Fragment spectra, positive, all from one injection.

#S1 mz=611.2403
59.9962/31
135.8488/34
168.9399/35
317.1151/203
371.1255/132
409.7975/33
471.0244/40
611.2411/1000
Best ion formula, uncertain: C38H36NaO6+. It comes off at 919 s.
Peaks:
  317.1151 C19H18NaO3+
  371.1255 C22H20NaO4+
  611.2411 C38H36NaO6+ precursor

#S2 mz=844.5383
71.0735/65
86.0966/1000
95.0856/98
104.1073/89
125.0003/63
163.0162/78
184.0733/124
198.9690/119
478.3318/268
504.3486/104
Small ions: 104.1073 C5H14NO+, 95.0856 C7H11+, 86.0966 C5H12N+. No formula scored well. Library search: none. It comes off at 922 s.

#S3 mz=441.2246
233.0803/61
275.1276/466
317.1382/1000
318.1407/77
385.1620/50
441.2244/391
C24H34NaO6+; most likely C24H34O6 as [M+Na]+. No structure assigned. Another ion of the same compound would help confirm this. It comes off at 925 s.
Peaks:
  233.0803 C13H13O4+
  275.1276 C16H19O4+
  317.1382 C18H21O5+
  385.1620 C20H26NaO6+ (loss of C4H8)
  441.2244 C24H34NaO6+ precursor

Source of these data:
MS platform: Q-Exactive plus
Material: NIH standard mixture
Dose: concentration level 1
Run type: standard
Method: MS1 resolution 35K, TOP4
Title: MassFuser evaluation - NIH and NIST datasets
